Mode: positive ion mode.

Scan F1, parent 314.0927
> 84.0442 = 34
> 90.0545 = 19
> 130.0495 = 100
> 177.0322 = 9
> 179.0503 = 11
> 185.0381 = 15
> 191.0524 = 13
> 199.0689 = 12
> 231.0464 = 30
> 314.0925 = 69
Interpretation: Low-mass fragments fit 90.0545 C3H8NO2+. RT = 1.6 min

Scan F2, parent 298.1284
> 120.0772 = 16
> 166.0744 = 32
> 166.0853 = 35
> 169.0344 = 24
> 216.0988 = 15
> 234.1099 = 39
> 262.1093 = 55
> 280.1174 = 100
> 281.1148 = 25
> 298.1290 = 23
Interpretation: Ion formula probably C14H20NO6+. RT = 1.6 min.
Annotated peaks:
- 298.1290 = C14H20NO6+ (precursor)
- 280.1174 = C14H18NO5+ (loss of H2O)
- 262.1093 = C14H16NO4+ (loss of 2 H2O)

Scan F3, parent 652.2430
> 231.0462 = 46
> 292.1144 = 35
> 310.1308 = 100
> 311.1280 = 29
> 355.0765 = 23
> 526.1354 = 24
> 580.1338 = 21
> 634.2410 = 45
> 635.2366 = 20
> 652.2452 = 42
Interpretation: Ion formula probably C27H42NO17+. This scan alone may not settle the call. RT = 1.7 min.
Annotated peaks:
- 652.2452 = C27H42NO17+ (precursor)
- 634.2410 = C27H40NO16+ (loss of H2O)
- 311.1280 = C19H19O4+
- 310.1308 = C15H20NO6+
- 292.1144 = C22H14N+

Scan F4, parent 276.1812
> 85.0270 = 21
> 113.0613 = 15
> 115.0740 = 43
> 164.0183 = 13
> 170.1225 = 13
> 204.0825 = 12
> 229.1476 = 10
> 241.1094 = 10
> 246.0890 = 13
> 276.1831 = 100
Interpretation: Ion formula probably C13H26NO5+. The call may need more than this one scan. RT = 1.8 min

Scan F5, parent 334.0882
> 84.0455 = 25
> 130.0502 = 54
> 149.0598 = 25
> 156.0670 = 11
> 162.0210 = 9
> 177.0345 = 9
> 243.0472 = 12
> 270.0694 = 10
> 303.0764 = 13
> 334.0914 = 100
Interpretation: Low-mass fragments fit 130.0502 C5H8NO3+, 84.0455 C4H6NO+. RT = 2.0 min

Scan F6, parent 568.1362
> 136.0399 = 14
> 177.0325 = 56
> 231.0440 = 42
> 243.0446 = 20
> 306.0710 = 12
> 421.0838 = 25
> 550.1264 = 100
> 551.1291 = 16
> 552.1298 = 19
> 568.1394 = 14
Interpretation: Precursor loses H2O to 550.1264. Candidate ion formulas, none certain: C30H22N3O9+, score 0.25. RT = 2.0 min

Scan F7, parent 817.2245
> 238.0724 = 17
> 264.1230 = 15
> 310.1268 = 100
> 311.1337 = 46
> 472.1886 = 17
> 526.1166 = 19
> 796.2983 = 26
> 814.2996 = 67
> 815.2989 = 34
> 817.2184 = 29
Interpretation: No annotation. RT = 2.0 min

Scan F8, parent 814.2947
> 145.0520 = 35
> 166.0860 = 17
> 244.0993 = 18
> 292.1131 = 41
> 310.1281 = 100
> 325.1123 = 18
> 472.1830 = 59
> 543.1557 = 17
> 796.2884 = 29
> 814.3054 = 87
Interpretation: Precursor loses H2O to 796.2884. RT = 2.1 min

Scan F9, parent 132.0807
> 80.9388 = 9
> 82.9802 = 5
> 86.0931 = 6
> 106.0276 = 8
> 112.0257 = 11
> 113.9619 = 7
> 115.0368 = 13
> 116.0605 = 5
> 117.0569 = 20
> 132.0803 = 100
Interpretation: Composition C9H10N+; not identified further. RT = 2.3 min

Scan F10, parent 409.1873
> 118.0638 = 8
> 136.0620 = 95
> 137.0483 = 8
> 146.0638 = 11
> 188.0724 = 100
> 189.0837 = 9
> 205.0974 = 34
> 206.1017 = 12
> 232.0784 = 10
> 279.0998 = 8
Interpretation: Ion formula probably C22H25N4O4+. RT = 2.3 min.
Annotated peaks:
- 205.0974 = C11H13N2O2+
- 188.0724 = C11H10NO2+
- 136.0620 = C4H10NO4+

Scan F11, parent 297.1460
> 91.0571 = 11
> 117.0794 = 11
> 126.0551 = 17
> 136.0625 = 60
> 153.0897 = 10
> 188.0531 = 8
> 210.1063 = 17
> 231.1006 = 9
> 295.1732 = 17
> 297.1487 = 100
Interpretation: Unknown. RT = 2.5 min

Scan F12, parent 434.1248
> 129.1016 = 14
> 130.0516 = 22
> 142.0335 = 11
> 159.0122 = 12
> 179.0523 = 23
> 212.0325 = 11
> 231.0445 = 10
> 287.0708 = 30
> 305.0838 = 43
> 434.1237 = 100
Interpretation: Ion C16H24N3O9S+, likely [M+H]+ of C16H23N3O9S; structure open. This scan alone may not settle the call. RT = 2.5 min.
Annotated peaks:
- 434.1237 = C16H24N3O9S+ (precursor)
- 305.0838 = C14H15N3O3S+•
- 287.0708 = C11H15N2O5S+
- 231.0445 = C8H11N2O4S+
- 179.0523 = C10H11OS+
- 159.0122 = C6H7O3S+
- 142.0335 = C6H8NOS+
- 130.0516 = C5H8NO3+
- 129.1016 = C6H13N2O+

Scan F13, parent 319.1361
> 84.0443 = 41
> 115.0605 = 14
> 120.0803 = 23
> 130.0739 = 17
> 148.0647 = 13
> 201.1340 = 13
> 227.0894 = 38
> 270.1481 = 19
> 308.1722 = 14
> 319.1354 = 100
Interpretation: Low-mass fragments fit 84.0443 C4H6NO+. RT = 2.6 min

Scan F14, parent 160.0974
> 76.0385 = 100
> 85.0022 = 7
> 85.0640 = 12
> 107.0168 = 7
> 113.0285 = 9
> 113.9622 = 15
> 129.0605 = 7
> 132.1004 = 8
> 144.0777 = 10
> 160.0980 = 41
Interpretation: Ion formula probably C7H14NO3+. The call may need more than this one scan. RT = 2.6 min.
Annotated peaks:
- 160.0980 = C7H14NO3+ (precursor)
- 85.0640 = C5H9O+ (loss of C2H5NO2)
- 76.0385 = C2H6NO2+ (loss of C5H8O)

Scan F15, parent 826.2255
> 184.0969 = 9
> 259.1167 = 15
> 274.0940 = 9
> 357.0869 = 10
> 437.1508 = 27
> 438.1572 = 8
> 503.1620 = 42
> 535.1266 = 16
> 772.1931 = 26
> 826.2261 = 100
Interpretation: Precursor loses 3 H2O to 772.1931. RT = 2.7 min

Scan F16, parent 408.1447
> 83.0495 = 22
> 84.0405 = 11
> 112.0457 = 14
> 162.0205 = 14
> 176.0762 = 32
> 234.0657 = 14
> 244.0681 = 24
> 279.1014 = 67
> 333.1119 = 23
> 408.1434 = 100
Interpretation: Precursor loses C2H5NO2 to 333.1119, C5H7NO3 to 279.1014, C12H20O10 to 84.0405. RT = 2.7 min

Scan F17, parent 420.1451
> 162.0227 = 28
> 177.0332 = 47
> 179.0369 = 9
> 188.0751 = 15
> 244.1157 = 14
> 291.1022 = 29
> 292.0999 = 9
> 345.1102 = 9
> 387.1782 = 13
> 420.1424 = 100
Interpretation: Precursor loses C5H7NO3 to 291.1022. RT = 2.8 min

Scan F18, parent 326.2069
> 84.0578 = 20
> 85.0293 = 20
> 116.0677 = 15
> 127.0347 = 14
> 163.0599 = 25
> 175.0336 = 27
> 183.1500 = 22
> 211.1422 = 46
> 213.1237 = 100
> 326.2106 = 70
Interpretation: Ion formula probably C16H28N3O4+. RT = 2.8 min.
Candidates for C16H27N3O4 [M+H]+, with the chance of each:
- Ile-Pro-Pro, CCC(C)C(N)C(=O)N1CCCC1C(=O)N1CCCC1C(=O)O (0.38)
- Leu-Pro-Pro, CC(C)CC(N)C(=O)N1CCCC1C(=O)N1CCCC1C(=O)O (0.11)
- not listed (0.51)
Annotated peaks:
- 326.2106 = C16H28N3O4+ (precursor)
- 213.1237 = C10H17N2O3+
- 183.1500 = C10H19N2O+
- 85.0293 = C4H5O2+

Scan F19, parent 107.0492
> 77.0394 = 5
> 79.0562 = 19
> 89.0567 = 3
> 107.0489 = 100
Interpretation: Composition C7H7O+; not identified further. Possibly formed in the source. RT = 2.9 min

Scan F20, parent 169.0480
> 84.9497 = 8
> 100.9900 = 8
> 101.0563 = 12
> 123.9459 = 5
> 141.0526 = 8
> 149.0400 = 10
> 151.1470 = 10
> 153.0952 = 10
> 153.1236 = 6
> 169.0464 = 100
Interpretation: Composition C6H10NaO4+; not identified further. Another ion of the same compound would help confirm this. RT = 2.9 min

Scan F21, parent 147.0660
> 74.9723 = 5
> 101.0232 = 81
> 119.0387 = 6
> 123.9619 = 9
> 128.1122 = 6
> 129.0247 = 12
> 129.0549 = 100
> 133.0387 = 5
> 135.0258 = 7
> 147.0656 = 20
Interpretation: Ion C6H11O4+, likely [M+H]+ of C6H10O4; structure open. RT = 2.9 min.
Candidates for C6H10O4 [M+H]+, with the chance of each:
- 4-Ethoxy-4-oxobutanoic acid, CCOC(=O)CCC(=O)O (0.44)
- not listed (0.56)
Annotated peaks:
- 147.0656 = C6H11O4+ (precursor)
- 129.0549 = C6H9O3+ (loss of H2O)
- 101.0232 = C4H5O3+ (loss of C2H6O)

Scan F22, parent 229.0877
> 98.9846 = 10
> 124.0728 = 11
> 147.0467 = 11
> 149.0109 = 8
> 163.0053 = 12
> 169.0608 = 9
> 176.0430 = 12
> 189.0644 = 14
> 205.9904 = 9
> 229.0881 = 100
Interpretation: Ion formula probably C14H13O3+. This scan alone may not settle the call. RT = 3.0 min

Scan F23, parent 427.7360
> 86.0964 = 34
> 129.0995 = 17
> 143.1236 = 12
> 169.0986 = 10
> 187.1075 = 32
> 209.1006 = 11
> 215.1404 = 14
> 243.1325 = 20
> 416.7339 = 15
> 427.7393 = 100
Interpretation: Low-mass fragments fit 86.0964 C5H12N+. RT = 3.1 min

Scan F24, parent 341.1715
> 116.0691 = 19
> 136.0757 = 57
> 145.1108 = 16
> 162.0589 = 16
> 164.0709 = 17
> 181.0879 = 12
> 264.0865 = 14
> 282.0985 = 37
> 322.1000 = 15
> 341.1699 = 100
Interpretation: Precursor loses C3H9N to 282.0985. RT = 3.5 min

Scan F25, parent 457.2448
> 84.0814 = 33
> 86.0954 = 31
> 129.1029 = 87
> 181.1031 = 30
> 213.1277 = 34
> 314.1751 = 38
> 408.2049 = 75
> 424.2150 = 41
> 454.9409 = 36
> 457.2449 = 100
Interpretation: Low-mass fragments fit 84.0814 C5H10N+. Candidate ion formulas, none certain: C24H33N4O5+, score 0.20. RT = 3.5 min

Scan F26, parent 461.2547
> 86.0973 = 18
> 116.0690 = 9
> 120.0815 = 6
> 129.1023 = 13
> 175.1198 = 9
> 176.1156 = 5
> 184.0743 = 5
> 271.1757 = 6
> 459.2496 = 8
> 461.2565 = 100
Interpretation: Low-mass fragments fit 120.0815 C8H10N+, 86.0973 C5H12N+. RT = 3.6 min

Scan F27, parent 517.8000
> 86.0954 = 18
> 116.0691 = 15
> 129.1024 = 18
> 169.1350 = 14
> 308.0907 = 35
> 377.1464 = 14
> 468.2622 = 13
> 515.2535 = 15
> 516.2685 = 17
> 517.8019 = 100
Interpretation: Low-mass fragments fit 169.1350 C9H17N2O+. RT = 3.6 min

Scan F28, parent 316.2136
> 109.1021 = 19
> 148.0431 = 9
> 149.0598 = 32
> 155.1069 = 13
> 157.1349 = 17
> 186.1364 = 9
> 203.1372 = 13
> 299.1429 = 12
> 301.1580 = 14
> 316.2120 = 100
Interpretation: Ion formula probably C16H30NO5+. The call may need more than this one scan. RT = 3.7 min

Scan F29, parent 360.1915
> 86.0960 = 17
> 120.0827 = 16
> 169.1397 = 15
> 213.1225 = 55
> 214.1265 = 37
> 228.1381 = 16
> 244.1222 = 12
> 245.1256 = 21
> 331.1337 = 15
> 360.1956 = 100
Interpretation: Low-mass fragments fit 86.0960 C5H12N+. RT = 3.7 min

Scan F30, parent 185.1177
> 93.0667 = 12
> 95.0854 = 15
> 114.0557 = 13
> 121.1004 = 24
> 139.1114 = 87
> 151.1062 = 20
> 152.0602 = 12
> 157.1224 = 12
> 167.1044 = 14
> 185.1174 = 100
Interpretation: Ion C10H17O3+, likely [M+H]+ of C10H16O3; structure open. RT = 3.9 min.
Annotated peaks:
- 185.1174 = C10H17O3+ (precursor)
- 157.1224 = C9H17O2+ (loss of CO)
- 139.1114 = C9H15O+ (loss of CH2O2)
- 121.1004 = C9H13+ (loss of CH2O2 + H2O)
- 95.0854 = C7H11+ (loss of C3H6O3)

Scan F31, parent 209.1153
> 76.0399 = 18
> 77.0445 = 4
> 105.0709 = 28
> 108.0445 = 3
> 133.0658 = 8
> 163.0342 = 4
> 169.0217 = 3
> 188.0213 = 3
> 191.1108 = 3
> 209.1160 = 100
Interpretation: Low-mass fragments fit 76.0399 C2H6NO2+. RT = 3.9 min

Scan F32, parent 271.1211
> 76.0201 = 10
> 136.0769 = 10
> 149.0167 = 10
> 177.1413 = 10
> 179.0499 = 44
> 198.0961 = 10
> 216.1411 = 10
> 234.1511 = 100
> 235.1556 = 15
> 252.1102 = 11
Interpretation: Low-mass fragments fit 136.0769 C8H10NO+. RT = 3.9 min

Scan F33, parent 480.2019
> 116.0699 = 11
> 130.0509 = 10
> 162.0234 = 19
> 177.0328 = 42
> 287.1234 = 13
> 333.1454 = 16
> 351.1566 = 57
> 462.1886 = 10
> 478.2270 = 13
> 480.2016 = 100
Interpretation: Low-mass fragments fit 130.0509 C5H8NO3+, 116.0699 C5H10NO2+. Candidate ion formulas, none certain: C19H34N3O9S+, score 0.11. RT = 4.0 min

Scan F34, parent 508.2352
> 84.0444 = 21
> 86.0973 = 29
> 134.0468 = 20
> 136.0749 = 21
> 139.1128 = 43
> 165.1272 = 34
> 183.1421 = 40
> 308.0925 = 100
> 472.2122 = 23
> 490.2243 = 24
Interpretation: Precursor loses H2O to 490.2243, 2 H2O to 472.2122. Low-mass fragments fit 139.1128 C9H15O+, 86.0973 C5H12N+, 84.0444 C4H6NO+. RT = 4.1 min

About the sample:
Sample origin: Mus musculus
MS platform: maXis
Material: liver
Study: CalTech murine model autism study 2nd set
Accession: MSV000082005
